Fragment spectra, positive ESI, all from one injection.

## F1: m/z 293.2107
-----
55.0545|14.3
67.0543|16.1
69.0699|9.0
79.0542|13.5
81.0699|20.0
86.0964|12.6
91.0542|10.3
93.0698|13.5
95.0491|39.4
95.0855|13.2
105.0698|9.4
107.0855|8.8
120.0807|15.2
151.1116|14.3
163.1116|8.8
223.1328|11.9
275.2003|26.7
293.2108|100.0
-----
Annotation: Precursor loses H2O to 275.2003. Fragments with one fitting formula: 163.1116 C11H15O+, 151.1116 C10H15O+, 107.0855 C8H11+, 105.0698 C8H9+, 95.0855 C7H11+, 95.0491 C6H7O+, 93.0698 C7H9+, 91.0542 C7H7+, 86.0964 C5H12N+, 81.0699 C6H9+, 79.0542 C6H7+, 69.0699 C5H9+, 67.0543 C5H7+, 55.0545 C4H7+. RT 2.6 min.

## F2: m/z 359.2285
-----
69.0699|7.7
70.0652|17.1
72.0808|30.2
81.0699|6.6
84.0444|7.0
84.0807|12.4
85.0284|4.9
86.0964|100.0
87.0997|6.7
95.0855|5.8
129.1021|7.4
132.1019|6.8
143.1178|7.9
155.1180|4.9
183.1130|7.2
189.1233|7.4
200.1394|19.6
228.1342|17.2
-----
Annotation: Tentatively Asn-Leu-Ile, CCC(C)C(NC(=O)C(CC(C)C)NC(=O)C(N)CC(N)=O)C(=O)O or a related isomer (C16H30N4O5, [M+H]+). Likely class: Polypeptides. (p = 0.51). RT 2.6 min.
Fragment ions: 228.1342 C10H18N3O3+ | 200.1394 C9H18N3O2+ | 189.1233 C8H17N2O3+ | 183.1130 C9H15N2O2+ | 155.1180 C8H15N2O+ | 143.1178 C7H15N2O+ | 132.1019 C6H14NO2+ | 129.1021 C6H13N2O+ | 95.0855 C7H11+ | 86.0964 C5H12N+ | 85.0284 C4H5O2+ | 84.0807 C5H10N+ | 84.0444 C4H6NO+ | 81.0699 C6H9+ | 72.0808 C4H10N+ | 70.0652 C4H8N+ | 69.0699 C5H9+
Structure candidates for C16H30N4O5 [M+H]+, most likely first: Asn-Ile-Ile, CCC(C)C(NC(=O)C(NC(=O)C(N)CC(N)=O)C(C)CC)C(=O)O 10% | Asn-Ile-Leu, CCC(C)C(NC(=O)C(N)CC(N)=O)C(=O)NC(CC(C)C)C(=O)O 4% | Asn-Leu-Ile, CCC(C)C(NC(=O)C(CC(C)C)NC(=O)C(N)CC(N)=O)C(=O)O 4% | not listed 82%

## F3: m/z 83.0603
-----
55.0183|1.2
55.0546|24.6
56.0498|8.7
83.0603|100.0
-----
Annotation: Likely formula C4H6N2 ([M+H]+, ion C4H7N2+). RT 2.6 min.

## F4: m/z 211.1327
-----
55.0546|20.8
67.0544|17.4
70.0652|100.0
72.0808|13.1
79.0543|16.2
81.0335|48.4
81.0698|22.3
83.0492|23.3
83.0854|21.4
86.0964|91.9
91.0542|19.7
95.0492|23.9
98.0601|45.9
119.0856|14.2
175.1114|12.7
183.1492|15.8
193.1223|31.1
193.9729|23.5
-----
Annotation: Precursor loses H2O to 193.1223, 2 H2O to 175.1114. Fragments with one fitting formula: 119.0856 C9H11+, 95.0492 C6H7O+, 91.0542 C7H7+, 86.0964 C5H12N+, 83.0854 C6H11+, 83.0492 C5H7O+, 81.0698 C6H9+, 81.0335 C5H5O+, 79.0543 C6H7+, 72.0808 C4H10N+, 67.0544 C5H7+, 55.0546 C4H7+. RT 2.6 min.

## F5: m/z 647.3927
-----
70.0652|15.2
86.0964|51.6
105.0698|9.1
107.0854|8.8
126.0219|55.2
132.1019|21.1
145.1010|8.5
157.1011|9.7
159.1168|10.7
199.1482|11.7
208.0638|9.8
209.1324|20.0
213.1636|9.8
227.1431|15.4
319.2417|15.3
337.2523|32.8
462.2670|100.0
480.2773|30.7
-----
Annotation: Fragments with one fitting formula: 159.1168 C12H15+, 157.1011 C12H13+, 145.1010 C11H13+, 132.1019 C6H14NO2+, 107.0854 C8H11+, 105.0698 C8H9+, 86.0964 C5H12N+, 70.0652 C4H8N+. RT 2.6 min.

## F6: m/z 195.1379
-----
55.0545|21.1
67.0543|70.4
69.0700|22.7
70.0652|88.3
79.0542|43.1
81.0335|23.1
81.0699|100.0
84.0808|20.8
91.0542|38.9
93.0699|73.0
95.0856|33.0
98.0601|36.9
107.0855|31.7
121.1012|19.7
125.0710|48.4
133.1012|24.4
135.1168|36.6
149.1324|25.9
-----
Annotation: Precursor loses CH2O2 to 149.1324, C2H4O2 to 135.1168. Fragments with one fitting formula: 149.1324 C11H17+, 135.1168 C10H15+, 133.1012 C10H13+, 125.0710 C6H9N2O+, 121.1012 C9H13+, 107.0855 C8H11+, 95.0856 C7H11+, 93.0699 C7H9+, 91.0542 C7H7+, 81.0699 C6H9+, 81.0335 C5H5O+, 79.0542 C6H7+, 69.0700 C5H9+, 67.0543 C5H7+, 55.0545 C4H7+. RT 2.6 min.

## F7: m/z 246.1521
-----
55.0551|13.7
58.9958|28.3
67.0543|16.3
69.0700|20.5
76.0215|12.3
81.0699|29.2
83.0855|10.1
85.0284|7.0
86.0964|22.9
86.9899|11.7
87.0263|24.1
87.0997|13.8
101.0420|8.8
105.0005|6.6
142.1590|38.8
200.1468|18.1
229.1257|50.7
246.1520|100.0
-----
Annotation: [M+H]+ of C12H23NO2S; best candidate, uncertain: 2-octyl-1,3-thiazolidine-4-carboxylic acid, CCCCCCCCC1NC(C(=O)O)CS1. Likely class: Carboxylic acids and derivatives. (p = 0.63). RT 2.6 min.
Fragment ions: 246.1520 C12H24NO2S+ precursor | 229.1257 C12H21O2S+ loss of NH3 | 200.1468 C11H22NS+ loss of CH2O2 | 142.1590 C9H20N+ | 105.0005 C3H5O2S+ | 101.0420 C5H9S+ | 87.0263 C4H7S+ | 86.9899 C3H3OS+ | 86.0964 C5H12N+ | 85.0284 C4H5O2+ | 83.0855 C6H11+ | 81.0699 C6H9+ | 76.0215 C2H6NS+ | 69.0700 C5H9+ | 67.0543 C5H7+ | 58.9958 C2H3S+ | 55.0551 C4H7+
Structure candidates for C12H23NO2S [M+H]+, most likely first: 2-octyl-1,3-thiazolidine-4-carboxylic acid, CCCCCCCCC1NC(C(=O)O)CS1 63% | not listed 37%

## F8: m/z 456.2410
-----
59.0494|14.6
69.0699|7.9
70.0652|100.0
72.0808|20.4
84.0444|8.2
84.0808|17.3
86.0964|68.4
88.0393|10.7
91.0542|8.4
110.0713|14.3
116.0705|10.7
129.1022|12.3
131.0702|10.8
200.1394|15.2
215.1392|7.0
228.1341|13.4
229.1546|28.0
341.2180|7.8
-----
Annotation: The ion is C23H38NO6S+. This scan alone may not settle the call. (p = 0.94). RT 2.6 min.
Fragment ions: 131.0702 C6H11O3+ | 116.0705 C5H10NO2+ | 91.0542 C7H7+ | 88.0393 C3H6NO2+ | 86.0964 C5H12N+ | 84.0808 C5H10N+ | 84.0444 C4H6NO+ | 72.0808 C4H10N+ | 70.0652 C4H8N+ | 69.0699 C5H9+ | 59.0494 C3H7O+

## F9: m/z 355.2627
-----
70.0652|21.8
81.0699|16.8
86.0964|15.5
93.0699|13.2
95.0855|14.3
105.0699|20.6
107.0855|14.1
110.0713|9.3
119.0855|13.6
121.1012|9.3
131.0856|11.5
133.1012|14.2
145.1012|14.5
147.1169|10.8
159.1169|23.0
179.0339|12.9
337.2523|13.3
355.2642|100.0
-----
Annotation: Precursor loses H2O to 337.2523. Fragments with one fitting formula: 159.1169 C12H15+, 147.1169 C11H15+, 145.1012 C11H13+, 133.1012 C10H13+, 131.0856 C10H11+, 121.1012 C9H13+, 119.0855 C9H11+, 110.0713 C5H8N3+, 107.0855 C8H11+, 105.0699 C8H9+, 95.0855 C7H11+, 93.0699 C7H9+, 86.0964 C5H12N+, 81.0699 C6H9+, 70.0652 C4H8N+. RT 2.7 min.

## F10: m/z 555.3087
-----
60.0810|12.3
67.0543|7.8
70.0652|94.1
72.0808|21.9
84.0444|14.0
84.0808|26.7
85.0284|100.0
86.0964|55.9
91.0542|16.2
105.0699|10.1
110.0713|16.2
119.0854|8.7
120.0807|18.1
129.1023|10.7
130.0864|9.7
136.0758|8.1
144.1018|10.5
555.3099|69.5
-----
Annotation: Tentative composition C26H48N2NaO7S+. Another ion of the same compound would help confirm this. (p = 0.55). RT 2.7 min.
Fragment ions: 555.3099 C26H48N2NaO7S+ precursor | 144.1018 C7H14NO2+ | 136.0758 C8H10NO+ | 130.0864 C6H12NO2+ | 129.1023 C6H13N2O+ | 120.0807 C8H10N+ | 119.0854 C9H11+ | 105.0699 C8H9+ | 91.0542 C7H7+ | 86.0964 C5H12N+ | 85.0284 C4H5O2+ | 84.0808 C5H10N+ | 84.0444 C4H6NO+ | 72.0808 C4H10N+ | 70.0652 C4H8N+ | 67.0543 C5H7+ | 60.0810 C3H10N+

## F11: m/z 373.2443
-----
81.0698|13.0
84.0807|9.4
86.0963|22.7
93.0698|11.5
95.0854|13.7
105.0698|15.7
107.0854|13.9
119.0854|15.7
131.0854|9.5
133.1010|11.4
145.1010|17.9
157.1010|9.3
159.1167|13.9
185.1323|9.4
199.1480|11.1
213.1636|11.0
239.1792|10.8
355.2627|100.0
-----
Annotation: The ion is C17H33N4O5+. This scan alone may not settle the call. (p = 0.93). RT 2.7 min.
Fragment ions: 199.1480 C15H19+ | 185.1323 C14H17+ | 159.1167 C12H15+ | 157.1010 C12H13+ | 145.1010 C11H13+ | 133.1010 C10H13+ | 131.0854 C10H11+ | 119.0854 C9H11+ | 107.0854 C8H11+ | 105.0698 C8H9+ | 95.0854 C7H11+ | 93.0698 C7H9+ | 86.0963 C5H12N+ | 84.0807 C5H10N+ | 81.0698 C6H9+

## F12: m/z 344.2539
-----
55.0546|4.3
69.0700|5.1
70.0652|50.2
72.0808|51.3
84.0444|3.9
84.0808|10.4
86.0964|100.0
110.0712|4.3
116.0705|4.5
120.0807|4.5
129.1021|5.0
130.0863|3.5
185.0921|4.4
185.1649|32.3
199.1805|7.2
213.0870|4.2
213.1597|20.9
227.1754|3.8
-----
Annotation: Tentatively Val-Leu-Ile, CCC(C)C(NC(=O)C(CC(C)C)NC(=O)C(N)C(C)C)C(=O)O or a related isomer (C17H33N3O4, [M+H]+). Likely class: Polypeptides. (p = 0.51). RT 2.7 min.
Fragment ions: 213.1597 C11H21N2O2+ | 199.1805 C11H23N2O+ | 185.1649 C10H21N2O+ | 185.0921 C8H13N2O3+ | 129.1021 C6H13N2O+ | 120.0807 C8H10N+ | 116.0705 C5H10NO2+ | 110.0712 C5H8N3+ | 86.0964 C5H12N+ | 84.0808 C5H10N+ | 72.0808 C4H10N+ | 70.0652 C4H8N+ | 69.0700 C5H9+ | 55.0546 C4H7+
Structure candidates for C17H33N3O4 [M+H]+, most likely first: Val-Ile-Ile, CCC(C)C(NC(=O)C(NC(=O)C(N)C(C)C)C(C)CC)C(=O)O 6% | Val-Ile-Leu, CCC(C)C(NC(=O)C(N)C(C)C)C(=O)NC(CC(C)C)C(=O)O 4% | Val-Leu-Ile, CCC(C)C(NC(=O)C(CC(C)C)NC(=O)C(N)C(C)C)C(=O)O 3% | not listed 87%

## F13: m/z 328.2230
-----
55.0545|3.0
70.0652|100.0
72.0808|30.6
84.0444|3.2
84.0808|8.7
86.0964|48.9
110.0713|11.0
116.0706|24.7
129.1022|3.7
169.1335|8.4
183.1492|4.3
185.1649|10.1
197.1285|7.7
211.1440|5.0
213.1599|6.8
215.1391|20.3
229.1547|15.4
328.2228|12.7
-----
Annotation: Tentatively Leu-Val-Pro, CC(C)CC(N)C(=O)NC(C(=O)N1CCCC1C(=O)O)C(C)C or a related isomer (C16H29N3O4, [M+H]+). Likely class: Carboxylic acids and derivatives. (p = 0.52). RT 2.7 min.
Fragment ions: 328.2228 C16H30N3O4+ precursor | 229.1547 C11H21N2O3+ loss of C5H9NO | 215.1391 C10H19N2O3+ | 213.1599 C11H21N2O2+ | 211.1440 C11H19N2O2+ | 197.1285 C10H17N2O2+ | 185.1649 C10H21N2O+ | 183.1492 C10H19N2O+ | 169.1335 C9H17N2O+ | 116.0706 C5H10NO2+ | 110.0713 C5H8N3+ | 86.0964 C5H12N+ | 84.0808 C5H10N+ | 72.0808 C4H10N+ | 70.0652 C4H8N+
Structure candidates for C16H29N3O4 [M+H]+, most likely first: Ile-Val-Pro, CCC(C)C(N)C(=O)NC(C(=O)N1CCCC1C(=O)O)C(C)C 14% | Leu-Val-Pro, CC(C)CC(N)C(=O)NC(C(=O)N1CCCC1C(=O)O)C(C)C 6% | Val-Ile-Pro, CCC(C)C(NC(=O)C(N)C(C)C)C(=O)N1CCCC1C(=O)O 6% | not listed 74%

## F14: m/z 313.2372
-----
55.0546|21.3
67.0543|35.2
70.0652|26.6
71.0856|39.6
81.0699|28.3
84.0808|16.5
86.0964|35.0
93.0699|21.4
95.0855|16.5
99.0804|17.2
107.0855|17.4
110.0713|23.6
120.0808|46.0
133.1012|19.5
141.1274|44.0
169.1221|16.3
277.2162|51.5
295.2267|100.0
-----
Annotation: Precursor loses H2O to 295.2267, 2 H2O to 277.2162. Fragments with one fitting formula: 169.1221 C10H17O2+, 141.1274 C9H17O+, 120.0808 C8H10N+, 110.0713 C5H8N3+, 107.0855 C8H11+, 99.0804 C6H11O+, 95.0855 C7H11+, 93.0699 C7H9+, 86.0964 C5H12N+, 84.0808 C5H10N+, 81.0699 C6H9+, 71.0856 C5H11+, 70.0652 C4H8N+, 67.0543 C5H7+, 55.0546 C4H7+. RT 2.7 min.

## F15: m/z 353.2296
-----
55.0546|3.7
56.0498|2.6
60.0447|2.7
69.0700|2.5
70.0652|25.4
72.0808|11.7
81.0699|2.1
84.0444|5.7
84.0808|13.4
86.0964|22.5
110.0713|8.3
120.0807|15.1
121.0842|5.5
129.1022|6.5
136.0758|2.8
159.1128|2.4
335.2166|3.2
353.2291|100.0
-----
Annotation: Candidate ion formulas, none certain: C16H29N6O3+ (score 0.79, explains 93%). If right, neutral C16H28N6O3, [M+H]+. Under C16H29N6O3+: main product ions: 159.1128 C7H15N2O2+, 136.0758 C8H10NO+, 129.1022 C6H13N2O+, 120.0807 C8H10N+, 110.0713 C5H8N3+, 86.0964 C5H12N+, 84.0808 C5H10N+, 84.0444 C4H6NO+, 81.0699 C6H9+, 72.0808 C4H10N+, 70.0652 C4H8N+, 69.0700 C5H9+, 60.0447 C2H6NO+, 56.0498 C3H6N+, 55.0546 C4H7+. RT 2.7 min.

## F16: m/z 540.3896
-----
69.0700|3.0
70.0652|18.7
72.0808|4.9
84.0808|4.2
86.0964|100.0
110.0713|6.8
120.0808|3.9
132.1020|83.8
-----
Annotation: Tentative composition C30H54NO7+. Another ion of the same compound would help confirm this. (p = 0.64). RT 2.7 min.
Fragment ions: 132.1020 C6H14NO2+ | 86.0964 C5H12N+ | 84.0808 C5H10N+ | 72.0808 C4H10N+ | 70.0652 C4H8N+

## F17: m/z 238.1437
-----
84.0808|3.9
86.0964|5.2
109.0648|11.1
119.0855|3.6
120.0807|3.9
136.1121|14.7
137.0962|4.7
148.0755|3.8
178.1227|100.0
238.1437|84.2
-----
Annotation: Likely formula C13H19NO3 ([M+H]+, ion C13H20NO3+). (p = 0.86). RT 2.7 min.
Fragment ions: 238.1437 C13H20NO3+ precursor | 178.1227 C11H16NO+ loss of C2H4O2 | 137.0962 C9H13O+ | 136.1121 C9H14N+ | 109.0648 C7H9O+ | 86.0964 C5H12N+

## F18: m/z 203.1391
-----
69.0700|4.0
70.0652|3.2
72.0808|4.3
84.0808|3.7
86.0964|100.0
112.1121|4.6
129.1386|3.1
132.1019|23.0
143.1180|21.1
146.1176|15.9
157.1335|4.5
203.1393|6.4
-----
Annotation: Tentatively methyl (2S)-2-[(2-aminoacetyl)amino]-4-methylpentanoate, COC(=O)C(CC(C)C)NC(=O)CN or a related isomer (C9H18N2O3, [M+H]+). Likely class: Carboxylic acids and derivatives. (p = 0.63). RT 2.7 min.
Fragment ions: 203.1393 C9H19N2O3+ precursor | 157.1335 C8H17N2O+ loss of CH2O2 | 146.1176 C7H16NO2+ loss of C2H3NO | 143.1180 C7H15N2O+ loss of C2H4O2 | 132.1019 C6H14NO2+ loss of C3H5NO | 112.1121 C7H14N+ loss of C2H5NO3 | 86.0964 C5H12N+ | 72.0808 C4H10N+ | 69.0700 C5H9+
Structure candidates for C9H18N2O3 [M+H]+, most likely first: methyl (2S)-2-[(2-aminoacetyl)amino]-4-methylpentanoate, COC(=O)C(CC(C)C)NC(=O)CN 63% | methyl (2S,3S)-2-[(2-aminoacetyl)amino]-3-methylpentanoate, CCC(C)C(NC(=O)CN)C(=O)OC 3% | not listed 34%

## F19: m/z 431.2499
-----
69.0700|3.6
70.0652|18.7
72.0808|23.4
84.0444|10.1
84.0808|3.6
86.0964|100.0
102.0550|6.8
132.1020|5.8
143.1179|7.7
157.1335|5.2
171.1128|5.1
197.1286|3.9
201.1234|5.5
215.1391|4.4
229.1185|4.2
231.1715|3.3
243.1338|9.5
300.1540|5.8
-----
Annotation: Tentatively CCC(C)C(N)C(=O)NC(C)C(=O)NC(C(=O)NC(CCC(=O)O)C(=O)O)C(C)C or a related isomer (C19H34N4O7, [M+H]+). (p = 0.52). RT 2.7 min.
Fragment ions: 243.1338 C11H19N2O4+ | 229.1185 C10H17N2O4+ | 215.1391 C10H19N2O3+ | 201.1234 C9H17N2O3+ | 171.1128 C8H15N2O2+ | 157.1335 C8H17N2O+ | 143.1179 C7H15N2O+ | 132.1020 C6H14NO2+ | 102.0550 C4H8NO2+ | 86.0964 C5H12N+ | 84.0444 C4H6NO+ | 72.0808 C4H10N+ | 70.0652 C4H8N+

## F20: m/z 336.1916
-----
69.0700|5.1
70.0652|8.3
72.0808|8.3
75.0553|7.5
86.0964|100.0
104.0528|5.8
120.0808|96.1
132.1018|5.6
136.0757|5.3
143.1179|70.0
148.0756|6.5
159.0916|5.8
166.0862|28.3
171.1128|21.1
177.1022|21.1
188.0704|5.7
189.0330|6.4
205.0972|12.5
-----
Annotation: Tentatively Gly-Leu-Phe, CC(C)CC(NC(=O)CN)C(=O)NC(Cc1ccccc1)C(=O)O or a related isomer (C17H25N3O4, [M+H]+). (p = 0.51). RT 2.8 min.
Fragment ions: 205.0972 C11H13N2O2+ | 188.0704 C11H10NO2+ | 177.1022 C10H13N2O+ | 171.1128 C8H15N2O2+ | 166.0862 C9H12NO2+ | 159.0916 C10H11N2+ | 148.0756 C9H10NO+ | 143.1179 C7H15N2O+ | 136.0757 C8H10NO+ | 132.1018 C6H14NO2+ | 120.0808 C8H10N+ | 86.0964 C5H12N+ | 75.0553 C2H7N2O+ | 72.0808 C4H10N+ | 70.0652 C4H8N+ | 69.0700 C5H9+
Structure candidates for C17H25N3O4 [M+H]+, most likely first: Gly-Leu-Phe, CC(C)CC(NC(=O)CN)C(=O)NC(Cc1ccccc1)C(=O)O 29% | Gly-Phe-Leu, CC(C)CC(NC(=O)C(Cc1ccccc1)NC(=O)CN)C(=O)O 5% | Gly-Phe-Ile, CCC(C)C(NC(=O)C(Cc1ccccc1)NC(=O)CN)C(=O)O 5% | Gly-Ile-Phe, CCC(C)C(NC(=O)CN)C(=O)NC(Cc1ccccc1)C(=O)O 5% | not listed 56%

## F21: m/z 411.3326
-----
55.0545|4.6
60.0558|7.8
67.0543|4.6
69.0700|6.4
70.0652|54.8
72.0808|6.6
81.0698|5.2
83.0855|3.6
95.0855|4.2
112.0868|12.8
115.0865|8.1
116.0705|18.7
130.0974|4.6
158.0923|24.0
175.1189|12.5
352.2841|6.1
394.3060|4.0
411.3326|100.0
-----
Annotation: A weak lead: FA 16:1 amide of arginine, C22H42N4O3, [M+H]+. (p = 0.79). RT 2.8 min.
Fragment ions: 411.3326 C22H43N4O3+ precursor | 394.3060 C22H40N3O3+ loss of NH3 | 352.2841 C21H38NO3+ loss of CH5N3 | 175.1189 C6H15N4O2+ | 158.0923 C6H12N3O2+ | 130.0974 C5H12N3O+ | 116.0705 C5H10NO2+ | 115.0865 C5H11N2O+ | 112.0868 C5H10N3+ | 95.0855 C7H11+ | 83.0855 C6H11+ | 81.0698 C6H9+ | 72.0808 C4H10N+ | 70.0652 C4H8N+ | 69.0700 C5H9+ | 67.0543 C5H7+ | 55.0545 C4H7+

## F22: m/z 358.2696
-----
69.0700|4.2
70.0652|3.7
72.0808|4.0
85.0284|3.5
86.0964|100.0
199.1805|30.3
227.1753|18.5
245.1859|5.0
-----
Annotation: Likely formula C18H35N3O4 ([M+H]+, ion C18H36N3O4+). (p = 0.98). RT 2.8 min.
Fragment ions: 245.1859 C12H25N2O3+ | 227.1753 C12H23N2O2+ | 199.1805 C11H23N2O+ | 86.0964 C5H12N+ | 72.0808 C4H10N+ | 69.0700 C5H9+
Structure candidates for C18H35N3O4 [M+H]+, most likely first: Leu-leu-leu, CC(C)CC(N)C(=O)NC(CC(C)C)C(=O)NC(CC(C)C)C(=O)O 15% | Ile-Ile-Ile, CCC(C)C(N)C(=O)NC(C(=O)NC(C(=O)O)C(C)CC)C(C)CC 4% | not listed 81%

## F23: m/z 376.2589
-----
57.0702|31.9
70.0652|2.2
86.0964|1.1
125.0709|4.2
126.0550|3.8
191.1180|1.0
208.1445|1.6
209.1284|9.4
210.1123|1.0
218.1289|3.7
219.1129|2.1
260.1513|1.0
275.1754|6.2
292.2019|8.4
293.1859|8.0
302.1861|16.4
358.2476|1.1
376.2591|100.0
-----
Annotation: Likely CC(C)(C)C(=O)Nc1cc(NC(=O)C(C)(C)C)cc(NC(=O)C(C)(C)C)c1 (C21H33N3O3, [M+H]+). Likely class: Benzene and substituted derivatives. (p = 0.75). RT 2.8 min.
Fragment ions: 376.2591 C21H34N3O3+ precursor | 302.1861 C17H24N3O2+ loss of C4H10O | 293.1859 C16H25N2O3+ loss of C5H9N | 292.2019 C16H26N3O2+ (piece *Nc1cc(NC(=O)C(C)(C)C)cc(NC(=O)C(C)(C)C)c1) | 275.1754 C16H23N2O2+ (piece *c1cc(NC(=O)C(C)(C)C)cc(NC(=O)C(C)(C)C)c1) | 219.1129 C12H15N2O2+ | 218.1289 C12H16N3O+ | 209.1284 C11H17N2O2+ | 208.1445 C11H18N3O+ | 126.0550 C6H8NO2+ | 125.0709 C6H9N2O+ | 70.0652 C4H8N+ | 57.0702 C4H9+ (piece *C(C)(C)C)
Structure candidates for C21H33N3O3 [M+H]+, most likely first: CC(C)(C)C(=O)Nc1cc(NC(=O)C(C)(C)C)cc(NC(=O)C(C)(C)C)c1 75% | not listed 25%

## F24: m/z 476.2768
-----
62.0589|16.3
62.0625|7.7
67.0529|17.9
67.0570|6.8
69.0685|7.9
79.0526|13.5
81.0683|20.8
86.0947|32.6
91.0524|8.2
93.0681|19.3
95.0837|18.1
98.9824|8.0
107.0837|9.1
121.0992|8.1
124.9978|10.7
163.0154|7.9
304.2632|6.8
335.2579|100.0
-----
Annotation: The ion is C23H43NO7P+. RT 2.8 min.

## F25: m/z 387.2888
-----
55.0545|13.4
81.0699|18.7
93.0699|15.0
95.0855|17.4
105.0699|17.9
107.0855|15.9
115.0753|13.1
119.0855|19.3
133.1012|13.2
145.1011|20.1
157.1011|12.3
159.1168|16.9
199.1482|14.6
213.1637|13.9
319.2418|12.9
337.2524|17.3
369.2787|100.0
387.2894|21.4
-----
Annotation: [M+H-2H2O]+ of C25H42O5; probably COC(=O)CCC(C)C1CCC2C3C(O)C(O)C4CC(O)CCC4(C)C3CCC12C or a near isomer. Likely class: Steroids and steroid derivatives. (p = 0.81). RT 2.8 min.
Fragment ions: 387.2894 C25H39O3+ precursor | 369.2787 C25H37O2+ loss of H2O | 337.2524 C24H33O+ loss of CH6O2 | 319.2418 C24H31+ loss of CH8O3 | 213.1637 C16H21+ | 199.1482 C15H19+ | 159.1168 C12H15+ | 157.1011 C12H13+ | 145.1011 C11H13+ | 133.1012 C10H13+ | 119.0855 C9H11+ | 115.0753 C6H11O2+ | 107.0855 C8H11+ | 105.0699 C8H9+ | 95.0855 C7H11+ | 93.0699 C7H9+ | 81.0699 C6H9+ | 55.0545 C4H7+
Structure candidates, most likely first: COC(=O)CCC(C)C1CCC2C3C(O)C(O)C4CC(O)CCC4(C)C3CCC12C as [M+H-2H2O]+ 22% | COC(=O)CCC(C)C1CCC2C3C(O)CC4(O)CC(O)CCC4(C)C3CCC12C as [M+H-2H2O]+ 8% | COC(=O)CCC(C)C1CCC2C3CC(=O)C4CC(O)CCC4(C)C3CCC12C as [M+H-H2O]+ 4% | not listed 66%

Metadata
Sample origin: Mus musculus
Instrument: Q Exactive
This injection: method: C8 reverse phase, positive mode, Q Exactive ddMS2; health: Chagas disease; treatment: Trypanosoma cruzi infection; material: small intestine tissue; setting: duodenum; time: 89 days post infection; distance from anus: 50 cm
Dataset: Mice GIMap Small-Intestine Positive
